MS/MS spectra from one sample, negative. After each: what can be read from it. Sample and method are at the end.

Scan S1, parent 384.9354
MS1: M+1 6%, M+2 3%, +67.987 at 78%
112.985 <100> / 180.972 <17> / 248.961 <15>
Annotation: Reads as salt cluster ion (C6O6F9Na2-). Elutes at 11.4 min. Collision energy 40.

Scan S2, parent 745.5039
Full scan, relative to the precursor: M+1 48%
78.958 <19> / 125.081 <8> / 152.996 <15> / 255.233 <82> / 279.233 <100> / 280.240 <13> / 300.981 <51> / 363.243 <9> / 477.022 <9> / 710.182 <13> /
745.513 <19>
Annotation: Ion formula C40H74O10P-; adduct and structure open. This scan alone may not settle the call. Elutes at 11.4 min. Collision energy 40.

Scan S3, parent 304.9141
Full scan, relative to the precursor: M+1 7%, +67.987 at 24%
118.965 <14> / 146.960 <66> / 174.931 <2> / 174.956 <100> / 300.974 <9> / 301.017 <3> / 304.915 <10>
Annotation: Likely inorganic or metal-containing ion. Elutes at 11.4 min. Collision energy 40.

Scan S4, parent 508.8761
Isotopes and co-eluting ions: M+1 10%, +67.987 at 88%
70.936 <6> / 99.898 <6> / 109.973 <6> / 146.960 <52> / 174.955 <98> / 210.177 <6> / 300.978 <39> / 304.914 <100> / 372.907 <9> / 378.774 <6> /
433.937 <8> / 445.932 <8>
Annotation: Likely inorganic or metal-containing ion. Elutes at 11.4 min. Collision energy 40.

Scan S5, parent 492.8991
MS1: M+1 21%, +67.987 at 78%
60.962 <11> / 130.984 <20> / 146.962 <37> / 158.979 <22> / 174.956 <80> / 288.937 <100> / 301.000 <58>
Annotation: Likely inorganic or metal-containing ion. Elutes at 11.4 min. Collision energy 40.

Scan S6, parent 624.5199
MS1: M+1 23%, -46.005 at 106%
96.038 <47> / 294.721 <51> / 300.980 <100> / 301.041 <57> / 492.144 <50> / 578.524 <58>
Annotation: Ion formula C37H70NO6-; adduct and structure open. This scan alone may not settle the call. Some main peaks are unassigned, so the spectrum may be mixed. Elutes at 11.4 min. Collision energy 40.

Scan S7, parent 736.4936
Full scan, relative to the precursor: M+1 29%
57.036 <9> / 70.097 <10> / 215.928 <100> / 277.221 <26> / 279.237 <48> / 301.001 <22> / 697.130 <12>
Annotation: Best ion formula, uncertain: C41H71NO8P-. Some main peaks are unassigned, so the spectrum may be mixed. Elutes at 11.4 min. Collision energy 40.

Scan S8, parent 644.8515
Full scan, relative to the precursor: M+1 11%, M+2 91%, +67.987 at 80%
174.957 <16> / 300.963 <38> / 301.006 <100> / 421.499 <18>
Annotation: Likely inorganic or metal-containing ion. This scan alone may not settle the call. Elutes at 11.4 min. Collision energy 40.

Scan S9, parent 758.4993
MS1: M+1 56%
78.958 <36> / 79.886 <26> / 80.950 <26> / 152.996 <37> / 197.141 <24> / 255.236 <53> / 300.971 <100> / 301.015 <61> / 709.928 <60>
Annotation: Best ion formula, uncertain: C40H73NO10P-. This scan alone may not settle the call. Some main peaks are unassigned, so the spectrum may be mixed. Elutes at 11.4 min. Collision energy 40.

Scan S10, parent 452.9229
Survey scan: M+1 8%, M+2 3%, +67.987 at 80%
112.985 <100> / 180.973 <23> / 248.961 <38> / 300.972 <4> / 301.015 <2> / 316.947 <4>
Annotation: Likely inorganic or metal-containing ion. Elutes at 11.4 min. Collision energy 40.

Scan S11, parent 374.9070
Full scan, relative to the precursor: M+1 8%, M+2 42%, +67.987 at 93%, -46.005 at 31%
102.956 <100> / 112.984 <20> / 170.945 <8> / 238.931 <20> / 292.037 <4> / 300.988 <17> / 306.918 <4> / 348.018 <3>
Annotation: Reads as salt cluster ion (C5H5O10ClNa5-). This scan alone may not settle the call. Elutes at 11.4 min. Collision energy 40.

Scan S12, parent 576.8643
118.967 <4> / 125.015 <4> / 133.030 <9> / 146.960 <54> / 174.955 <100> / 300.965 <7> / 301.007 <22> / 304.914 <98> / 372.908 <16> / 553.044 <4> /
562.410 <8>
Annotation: Likely inorganic or metal-containing ion. The spectrum may be mixed. Elutes at 11.4 min. Collision energy 40.

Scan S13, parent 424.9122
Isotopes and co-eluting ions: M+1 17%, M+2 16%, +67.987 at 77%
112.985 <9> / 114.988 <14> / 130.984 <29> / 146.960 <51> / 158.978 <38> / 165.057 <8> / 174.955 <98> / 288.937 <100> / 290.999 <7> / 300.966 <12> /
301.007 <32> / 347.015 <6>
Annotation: Likely inorganic or metal-containing ion. Elutes at 11.4 min. Collision energy 40.

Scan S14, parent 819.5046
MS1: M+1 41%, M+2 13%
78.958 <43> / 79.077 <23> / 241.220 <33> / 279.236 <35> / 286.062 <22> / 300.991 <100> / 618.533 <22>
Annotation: Best ion formula, uncertain: C42H76O13P-. This scan alone may not settle the call. Elutes at 11.4 min. Collision energy 40.

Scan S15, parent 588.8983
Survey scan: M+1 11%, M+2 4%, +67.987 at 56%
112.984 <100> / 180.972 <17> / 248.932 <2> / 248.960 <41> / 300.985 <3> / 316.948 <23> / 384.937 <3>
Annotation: Likely inorganic or metal-containing ion. Elutes at 11.4 min. Collision energy 40.

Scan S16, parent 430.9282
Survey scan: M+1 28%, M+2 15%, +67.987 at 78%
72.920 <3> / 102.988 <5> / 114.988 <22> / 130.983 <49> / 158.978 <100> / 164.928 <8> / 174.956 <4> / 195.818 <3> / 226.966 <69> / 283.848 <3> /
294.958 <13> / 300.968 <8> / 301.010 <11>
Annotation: Likely inorganic or metal-containing ion. Elutes at 11.4 min. Collision energy 40.

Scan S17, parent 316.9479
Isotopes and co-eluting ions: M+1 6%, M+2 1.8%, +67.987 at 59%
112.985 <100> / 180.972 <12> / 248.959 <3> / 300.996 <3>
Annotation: Reads as salt cluster ion (C5HO6F6Na2-). Elutes at 11.4 min. Collision energy 40.

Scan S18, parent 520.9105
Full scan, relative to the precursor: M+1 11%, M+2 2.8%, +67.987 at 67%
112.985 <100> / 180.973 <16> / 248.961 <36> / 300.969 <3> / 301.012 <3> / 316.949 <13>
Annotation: Likely inorganic or metal-containing ion. Elutes at 11.4 min. Collision energy 40.

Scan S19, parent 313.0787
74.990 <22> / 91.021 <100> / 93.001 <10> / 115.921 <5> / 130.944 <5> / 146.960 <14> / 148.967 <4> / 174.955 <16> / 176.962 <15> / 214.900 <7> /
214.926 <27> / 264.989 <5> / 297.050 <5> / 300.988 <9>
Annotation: Candidate ion formulas, none certain: C11H21O6S2-, score 0.11. Elutes at 11.4 min. Collision energy 40.

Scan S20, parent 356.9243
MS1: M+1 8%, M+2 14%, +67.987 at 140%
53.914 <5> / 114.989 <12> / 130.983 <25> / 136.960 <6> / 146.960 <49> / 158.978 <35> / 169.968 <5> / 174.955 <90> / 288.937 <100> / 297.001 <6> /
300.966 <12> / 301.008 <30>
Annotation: Likely inorganic or metal-containing ion. Elutes at 11.4 min. Collision energy 40.

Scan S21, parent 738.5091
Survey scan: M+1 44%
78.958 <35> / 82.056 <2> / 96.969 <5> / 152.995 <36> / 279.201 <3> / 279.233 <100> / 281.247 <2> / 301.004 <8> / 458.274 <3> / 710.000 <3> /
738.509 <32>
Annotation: Ion formula C41H73NO8P-; adduct and structure open. Elutes at 11.4 min. Collision energy 40.

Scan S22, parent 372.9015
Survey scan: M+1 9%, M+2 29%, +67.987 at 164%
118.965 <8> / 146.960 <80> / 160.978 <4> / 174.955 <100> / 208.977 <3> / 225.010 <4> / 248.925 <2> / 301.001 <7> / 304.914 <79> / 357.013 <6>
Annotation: Likely inorganic or metal-containing ion. Elutes at 11.4 min. Collision energy 40.

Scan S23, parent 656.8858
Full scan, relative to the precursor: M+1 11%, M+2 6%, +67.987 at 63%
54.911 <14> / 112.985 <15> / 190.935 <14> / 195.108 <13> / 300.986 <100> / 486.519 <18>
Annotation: Likely inorganic or metal-containing ion. Elutes at 11.4 min. Collision energy 40.

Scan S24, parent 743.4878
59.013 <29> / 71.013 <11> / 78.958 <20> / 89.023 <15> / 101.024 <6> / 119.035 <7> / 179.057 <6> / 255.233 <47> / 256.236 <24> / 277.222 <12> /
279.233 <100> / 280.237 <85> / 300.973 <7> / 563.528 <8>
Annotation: Best ion formula, uncertain: C40H72O10P-. The spectrum may be mixed. Elutes at 11.4 min. Collision energy 40.

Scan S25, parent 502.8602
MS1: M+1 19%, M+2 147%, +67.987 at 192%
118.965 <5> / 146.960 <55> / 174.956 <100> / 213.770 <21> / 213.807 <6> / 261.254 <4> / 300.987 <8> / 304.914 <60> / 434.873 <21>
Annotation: Likely inorganic or metal-containing ion. Elutes at 11.5 min. Collision energy 40.

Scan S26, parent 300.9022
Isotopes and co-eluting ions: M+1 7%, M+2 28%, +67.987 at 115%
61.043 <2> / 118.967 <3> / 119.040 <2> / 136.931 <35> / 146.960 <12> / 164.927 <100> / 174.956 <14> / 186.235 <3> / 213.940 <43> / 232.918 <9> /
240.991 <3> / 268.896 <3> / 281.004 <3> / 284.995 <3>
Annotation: Likely inorganic or metal-containing ion. Elutes at 11.5 min. Collision energy 40.

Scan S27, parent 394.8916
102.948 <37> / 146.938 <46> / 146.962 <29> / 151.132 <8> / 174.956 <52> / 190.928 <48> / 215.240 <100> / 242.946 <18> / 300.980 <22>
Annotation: Likely inorganic or metal-containing ion. The spectrum may be mixed. Elutes at 11.5 min. Collision energy 40.

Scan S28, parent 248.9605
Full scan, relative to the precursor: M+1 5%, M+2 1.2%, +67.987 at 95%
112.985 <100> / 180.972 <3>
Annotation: Reads as salt cluster ion (C4O4F6Na-). Elutes at 11.5 min. Collision energy 40.

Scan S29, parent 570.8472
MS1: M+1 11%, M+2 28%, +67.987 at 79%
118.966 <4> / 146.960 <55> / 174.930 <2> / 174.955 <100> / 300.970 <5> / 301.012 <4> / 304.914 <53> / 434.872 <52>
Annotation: Likely inorganic or metal-containing ion. Elutes at 11.5 min. Collision energy 40.

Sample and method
Organism: Triticum aestivum
Mass spectrometer: Thermo Q Exactive HF-X Orbitrap
Material: grain
Strain: Zhengmai 7698
Method: negative polarity, C18
Extract: 80% methanol
Sample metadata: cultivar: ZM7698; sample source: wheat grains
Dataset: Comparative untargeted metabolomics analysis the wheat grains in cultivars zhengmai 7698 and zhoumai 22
